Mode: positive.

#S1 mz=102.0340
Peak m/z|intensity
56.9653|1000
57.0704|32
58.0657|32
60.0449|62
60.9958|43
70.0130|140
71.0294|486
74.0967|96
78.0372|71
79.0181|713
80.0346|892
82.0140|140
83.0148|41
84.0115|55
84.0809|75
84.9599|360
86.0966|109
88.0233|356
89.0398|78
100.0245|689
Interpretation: No formula scored well. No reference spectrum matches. Observed at 0.2 min.

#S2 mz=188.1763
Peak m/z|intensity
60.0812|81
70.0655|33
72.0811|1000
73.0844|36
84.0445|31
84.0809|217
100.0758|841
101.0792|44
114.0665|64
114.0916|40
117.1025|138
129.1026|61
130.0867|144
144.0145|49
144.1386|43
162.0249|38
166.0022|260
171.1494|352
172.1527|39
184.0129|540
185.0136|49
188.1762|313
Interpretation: Tentatively N1-Acetylspermidine, CC(=O)NCCCNCCCCN (C9H21N3O, [M+H]+). Likely class: Carboximidic acids and derivatives. Observed at 0.2 min.
Structure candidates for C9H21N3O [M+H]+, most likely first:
- N1-Acetylspermidine, CC(=O)NCCCNCCCCN (0.64)
- N8-Acetylspermidine, CC(=O)NCCCCNCCCN (0.05)
- none of these (0.31)
Peak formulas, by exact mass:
- 60.0812: C3H10N+
- 72.0811: C4H10N+
- 84.0809: C5H10N+
- 100.0758: C5H10NO+ (loss of C4H12N2)
- 114.0916: C6H12NO+ (loss of C3H10N2)
- 117.1025: C5H13N2O+ (loss of C4H9N)
- 129.1026: C6H13N2O+ (loss of C3H9N)
- 144.1386: C8H18NO+ (loss of CH4N2)
- 171.1494: C9H19N2O+ (loss of NH3)
- 188.1762: C9H22N3O+ precursor

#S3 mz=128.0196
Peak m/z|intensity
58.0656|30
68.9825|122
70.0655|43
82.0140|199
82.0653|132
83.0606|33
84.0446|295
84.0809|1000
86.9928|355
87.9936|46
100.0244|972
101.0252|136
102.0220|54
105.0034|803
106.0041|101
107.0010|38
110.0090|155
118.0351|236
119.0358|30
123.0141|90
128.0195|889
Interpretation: Reads as magnesium adduct ion (MgC3H6NO3+). Observed at 0.2 min.

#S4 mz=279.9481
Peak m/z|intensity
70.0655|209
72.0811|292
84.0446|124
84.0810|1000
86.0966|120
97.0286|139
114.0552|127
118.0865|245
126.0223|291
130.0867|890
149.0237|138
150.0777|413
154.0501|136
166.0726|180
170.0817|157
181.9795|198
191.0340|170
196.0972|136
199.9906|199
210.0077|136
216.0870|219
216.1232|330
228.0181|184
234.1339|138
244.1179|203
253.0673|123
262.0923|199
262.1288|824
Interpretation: Precursor loses SO3 to 199.9906. Small ions: 72.0811 C4H10N+, 70.0655 C4H8N+. No formula scored well. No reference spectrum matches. Observed at 0.3 min.

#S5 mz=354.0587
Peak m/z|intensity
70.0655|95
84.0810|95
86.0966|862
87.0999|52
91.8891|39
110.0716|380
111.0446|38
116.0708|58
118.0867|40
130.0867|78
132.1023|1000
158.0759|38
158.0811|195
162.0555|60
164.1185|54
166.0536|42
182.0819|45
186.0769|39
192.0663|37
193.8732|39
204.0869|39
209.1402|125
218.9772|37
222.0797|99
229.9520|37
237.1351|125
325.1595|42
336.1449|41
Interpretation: Ion formula probably C13H17KNO8+. Another ion of the same compound would help confirm this. Observed at 0.4 min.
Peak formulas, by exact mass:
- 70.0655: C4H8N+
- 84.0810: C5H10N+
- 86.0966: C5H12N+
- 116.0708: C5H10NO2+
- 130.0867: C6H12NO2+
- 132.1023: C6H14NO2+
- 158.0811: C7H12NO3+
- 162.0555: C9H8NO2+
- 182.0819: C9H12NO3+

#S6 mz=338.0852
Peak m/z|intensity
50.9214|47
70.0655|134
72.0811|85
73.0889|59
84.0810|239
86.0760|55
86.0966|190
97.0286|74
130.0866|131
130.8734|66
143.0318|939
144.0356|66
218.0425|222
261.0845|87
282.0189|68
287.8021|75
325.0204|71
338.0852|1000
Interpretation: Ion formula probably C13H17NNaO8+. Another ion of the same compound would help confirm this. Observed at 0.4 min.
Peak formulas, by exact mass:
- 70.0655: C4H8N+
- 72.0811: C4H10N+
- 84.0810: C5H10N+
- 86.0966: C5H12N+
- 97.0286: C5H5O2+
- 130.0866: C6H12NO2+
- 143.0318: C4H8NaO4+
- 218.0425: C9H9NNaO4+
- 338.0852: C13H17NNaO8+ precursor

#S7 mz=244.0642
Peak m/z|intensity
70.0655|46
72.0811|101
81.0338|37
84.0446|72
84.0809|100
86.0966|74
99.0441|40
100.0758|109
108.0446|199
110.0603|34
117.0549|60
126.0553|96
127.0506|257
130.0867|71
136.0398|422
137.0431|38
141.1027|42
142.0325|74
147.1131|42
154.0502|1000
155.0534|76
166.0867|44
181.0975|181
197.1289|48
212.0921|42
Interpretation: Tentative formulas, best first: C10H14NO4S+, score 0.64. If right, neutral C10H13NO4S, [M+H]+. Assuming C10H14NO4S+: fragment formulas: 212.0921 C10H14NO4+, 166.0867 C9H12NO2+, 154.0502 C7H8NO3+, 142.0325 C6H8NOS+, 136.0398 C7H6NO2+, 130.0867 C6H12NO2+, 126.0553 C6H8NO2+, 117.0549 C5H9O3+, 108.0446 C6H6NO+, 100.0758 C5H10NO+, 84.0809 C5H10N+, 84.0446 C4H6NO+, 72.0811 C4H10N+, 70.0655 C4H8N+. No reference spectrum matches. Observed at 0.5 min.

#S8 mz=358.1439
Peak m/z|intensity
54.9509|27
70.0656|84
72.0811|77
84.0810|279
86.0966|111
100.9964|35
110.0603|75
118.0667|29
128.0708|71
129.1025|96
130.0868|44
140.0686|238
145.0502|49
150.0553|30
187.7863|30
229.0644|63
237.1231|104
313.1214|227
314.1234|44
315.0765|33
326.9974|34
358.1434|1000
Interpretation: Small ions: 145.0502 C6H9O4+, 130.0868 C6H12NO2+, 129.1025 C6H13N2O+, 128.0708 C6H10NO2+, 110.0603 C6H8NO+, 86.0966 C5H12N+, 84.0810 C5H10N+, 72.0811 C4H10N+, 70.0656 C4H8N+. No formula scored well. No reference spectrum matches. Observed at 0.5 min.

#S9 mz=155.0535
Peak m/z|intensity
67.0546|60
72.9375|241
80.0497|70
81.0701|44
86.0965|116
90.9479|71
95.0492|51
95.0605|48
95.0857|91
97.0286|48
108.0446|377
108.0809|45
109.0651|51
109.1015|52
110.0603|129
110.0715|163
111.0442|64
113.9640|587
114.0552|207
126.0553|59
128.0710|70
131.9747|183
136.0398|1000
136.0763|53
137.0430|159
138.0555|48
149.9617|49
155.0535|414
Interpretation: Ion C7H8NO3+, likely [M+H]+ of C7H7NO3; structure open. The selected precursor is its M+1 isotope peak. Observed at 0.6 min.

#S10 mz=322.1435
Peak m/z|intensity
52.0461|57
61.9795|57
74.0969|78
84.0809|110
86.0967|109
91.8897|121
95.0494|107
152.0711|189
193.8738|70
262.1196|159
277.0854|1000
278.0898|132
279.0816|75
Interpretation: Precursor loses C2H7N to 277.0854. Small ions: 152.0711 C8H10NO2+, 95.0494 C6H7O+, 86.0967 C5H12N+, 84.0809 C5H10N+, 74.0969 C4H12N+. No formula scored well. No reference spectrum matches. Observed at 0.6 min.

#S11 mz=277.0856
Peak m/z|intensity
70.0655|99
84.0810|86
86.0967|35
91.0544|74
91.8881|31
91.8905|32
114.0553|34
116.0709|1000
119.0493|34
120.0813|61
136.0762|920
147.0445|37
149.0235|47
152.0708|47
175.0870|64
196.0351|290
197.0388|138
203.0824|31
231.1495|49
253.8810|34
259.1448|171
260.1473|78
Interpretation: Ion C10H17N2O5S+, likely [M+H]+ of C10H16N2O5S; structure open. Likely class: Carboxylic acids and derivatives. This scan alone may not settle the call. Observed at 0.6 min.
Peak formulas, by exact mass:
- 70.0655: C4H8N+
- 84.0810: C5H10N+
- 91.0544: C7H7+
- 116.0709: C5H10NO2+
- 120.0813: C8H10N+
- 136.0762: C8H10NO+
- 149.0235: C8H5O3+
- 152.0708: C8H10NO2+
- 175.0870: C10H11N2O+

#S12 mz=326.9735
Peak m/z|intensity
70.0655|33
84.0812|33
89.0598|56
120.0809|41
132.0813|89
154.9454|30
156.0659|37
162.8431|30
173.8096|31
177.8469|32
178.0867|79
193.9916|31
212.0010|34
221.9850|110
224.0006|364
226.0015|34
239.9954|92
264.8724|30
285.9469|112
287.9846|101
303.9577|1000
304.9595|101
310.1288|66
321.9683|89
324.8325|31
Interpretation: Small ions: 89.0598 C4H9O2+. No formula scored well. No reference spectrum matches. Observed at 0.6 min.

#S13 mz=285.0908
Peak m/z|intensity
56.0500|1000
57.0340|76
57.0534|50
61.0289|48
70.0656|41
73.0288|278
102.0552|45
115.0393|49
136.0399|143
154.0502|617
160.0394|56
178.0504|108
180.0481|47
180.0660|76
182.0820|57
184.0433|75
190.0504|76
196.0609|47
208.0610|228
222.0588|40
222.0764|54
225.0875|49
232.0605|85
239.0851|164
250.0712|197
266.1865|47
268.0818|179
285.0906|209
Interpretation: Ion C12H17N2O4S+, likely [M+H]+ of C12H16N2O4S; structure open. Observed at 0.6 min.
Peak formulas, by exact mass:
- 56.0500: C3H6N+
- 57.0340: C3H5O+
- 61.0289: C2H5O2+
- 70.0656: C4H8N+
- 73.0288: C3H5O2+
- 102.0552: C4H8NO2+
- 115.0393: C5H7O3+
- 136.0399: C7H6NO2+
- 154.0502: C7H8NO3+
- 160.0394: C9H6NO2+
- 178.0504: C9H8NO3+
- 180.0481: C9H10NOS+
- 180.0660: C9H10NO3+
- 182.0820: C9H12NO3+
- 184.0433: C8H10NO2S+
- 190.0504: C10H8NO3+ (loss of C2H9NOS)
- 196.0609: C9H10NO4+ (loss of C3H7NS)
- 208.0610: C10H10NO4+ (loss of C2H7NS)
- 222.0588: C11H12NO2S+ (loss of CH5NO2)
- 222.0764: C11H12NO4+ (loss of CH5NS)
- 225.0875: C10H13N2O4+ (loss of C2H4S)
- 239.0851: C11H15N2O2S+ (loss of CH2O2)
- 285.0906: C12H17N2O4S+ precursor

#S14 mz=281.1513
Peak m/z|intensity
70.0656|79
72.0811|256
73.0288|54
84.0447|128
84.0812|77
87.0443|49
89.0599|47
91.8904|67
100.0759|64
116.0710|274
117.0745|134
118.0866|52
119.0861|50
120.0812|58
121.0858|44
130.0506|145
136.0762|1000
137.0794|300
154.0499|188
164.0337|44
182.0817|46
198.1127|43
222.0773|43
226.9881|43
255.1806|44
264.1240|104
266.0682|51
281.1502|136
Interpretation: Precursor loses NH3 to 264.1240. Small ions: 154.0499 C7H8NO3+, 136.0762 C8H10NO+, 130.0506 C5H8NO3+, 120.0812 C8H10N+, 118.0866 C5H12NO2+, 116.0710 C5H10NO2+, 100.0759 C5H10NO+, 84.0812 C5H10N+, 84.0447 C4H6NO+, 73.0288 C3H5O2+, 72.0811 C4H10N+, 70.0656 C4H8N+. No formula scored well. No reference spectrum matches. Observed at 0.6 min.

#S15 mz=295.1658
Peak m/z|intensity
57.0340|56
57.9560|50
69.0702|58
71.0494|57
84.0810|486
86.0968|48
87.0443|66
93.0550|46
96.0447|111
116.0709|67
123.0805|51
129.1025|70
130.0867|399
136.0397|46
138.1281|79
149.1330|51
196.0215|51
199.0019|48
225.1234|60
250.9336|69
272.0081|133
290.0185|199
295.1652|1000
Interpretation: Ion C15H23N2O4+, likely [M+H]+ of C15H22N2O4; structure open. This scan alone may not settle the call. Observed at 0.7 min.
Peak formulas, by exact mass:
- 57.0340: C3H5O+
- 69.0702: C5H9+
- 71.0494: C4H7O+
- 84.0810: C5H10N+
- 86.0968: C5H12N+
- 87.0443: C4H7O2+
- 93.0550: C3H9O3+
- 96.0447: C5H6NO+
- 116.0709: C5H10NO2+
- 123.0805: C8H11O+
- 129.1025: C6H13N2O+
- 130.0867: C6H12NO2+
- 136.0397: C7H6NO2+
- 138.1281: C9H16N+
- 149.1330: C11H17+
- 225.1234: C11H17N2O3+ (loss of C4H6O)
- 295.1652: C15H23N2O4+ precursor

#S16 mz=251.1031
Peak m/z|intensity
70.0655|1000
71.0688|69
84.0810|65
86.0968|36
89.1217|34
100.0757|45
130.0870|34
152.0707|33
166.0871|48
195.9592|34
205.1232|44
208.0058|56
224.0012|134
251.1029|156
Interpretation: Ion C12H15N2O4+, likely [M+H]+ of C12H14N2O4; structure open. Observed at 0.8 min.
Structure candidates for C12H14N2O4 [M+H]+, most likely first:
- O=C(O)c1cc(NC(=O)C2CCCN2)ccc1O (0.12)
- none of these (0.88)
Peak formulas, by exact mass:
- 70.0655: C4H8N+
- 84.0810: C5H10N+
- 100.0757: C5H10NO+
- 166.0871: C9H12NO2+ (loss of C3H3NO2)
- 251.1029: C12H15N2O4+ precursor

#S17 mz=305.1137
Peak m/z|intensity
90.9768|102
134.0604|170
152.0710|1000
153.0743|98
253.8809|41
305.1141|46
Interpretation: Ion formula probably C15H17N2O5+. Observed at 1.3 min.
Structure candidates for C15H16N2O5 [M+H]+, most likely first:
- Cc1ncc(CO)c(CNc2cc(C(=O)O)ccc2O)c1O (in silico) (0.10)
- none of these (0.90)
Peak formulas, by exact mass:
- 134.0604: C8H8NO+
- 152.0710: C8H10NO2+
- 305.1141: C15H17N2O5+ precursor

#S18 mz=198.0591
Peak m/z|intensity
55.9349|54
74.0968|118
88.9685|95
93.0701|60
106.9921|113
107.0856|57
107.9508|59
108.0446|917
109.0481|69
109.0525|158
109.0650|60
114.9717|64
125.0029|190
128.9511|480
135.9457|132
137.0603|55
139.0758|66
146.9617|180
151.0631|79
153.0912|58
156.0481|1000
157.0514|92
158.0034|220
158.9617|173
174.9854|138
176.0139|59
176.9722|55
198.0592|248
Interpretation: Ion formula probably C9H12NO2S+. Observed at 1.8 min.
Peak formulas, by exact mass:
- 88.9685: C2HO2S+
- 93.0701: C7H9+
- 107.0856: C8H11+ (loss of CHNO2S)
- 108.0446: C6H6NO+ (loss of C3H6OS)
- 109.0525: C6H7NO+•
- 109.0650: C7H9O+ (loss of C2H3NOS)
- 137.0603: C8H9O2+ (loss of CH3NS)
- 139.0758: C8H11O2+ (loss of CHNS)
- 156.0481: C7H10NOS+ (loss of C2H2O)
- 198.0592: C9H12NO2S+ precursor

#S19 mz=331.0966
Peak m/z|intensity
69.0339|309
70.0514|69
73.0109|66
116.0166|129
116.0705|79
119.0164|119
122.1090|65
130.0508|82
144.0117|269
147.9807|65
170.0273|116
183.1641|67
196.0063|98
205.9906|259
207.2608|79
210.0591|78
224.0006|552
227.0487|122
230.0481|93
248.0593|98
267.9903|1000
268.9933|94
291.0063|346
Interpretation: Small ions: 116.0705 C5H10NO2+, 69.0339 C4H5O+. No formula scored well. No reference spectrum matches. Observed at 1.9 min.

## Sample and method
Organism or sample type: Homo sapiens
Acquired on: Q Exactive
Preparation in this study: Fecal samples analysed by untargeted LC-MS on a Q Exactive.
Material: feces
Clinical group: inflammatory bowel disease
Dataset: IBD Stool Samples Metabolomics
Tags: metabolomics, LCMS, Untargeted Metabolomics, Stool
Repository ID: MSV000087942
